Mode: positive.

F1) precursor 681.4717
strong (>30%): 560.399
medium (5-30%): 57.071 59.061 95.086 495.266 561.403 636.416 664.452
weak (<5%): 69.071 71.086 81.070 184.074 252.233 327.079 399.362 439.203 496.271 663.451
Precursor loses C2H7N to 636.416. By mass alone: 95.086 C7H11+, 59.061 C2H7N2+, 57.071 C4H9+. RT 533 s.

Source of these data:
Source: Homo sapiens
Preparation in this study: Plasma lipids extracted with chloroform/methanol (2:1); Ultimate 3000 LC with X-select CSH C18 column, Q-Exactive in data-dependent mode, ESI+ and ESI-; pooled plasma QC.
Extract: chloroform/methanol (2:1)
Material: plasma
Dataset: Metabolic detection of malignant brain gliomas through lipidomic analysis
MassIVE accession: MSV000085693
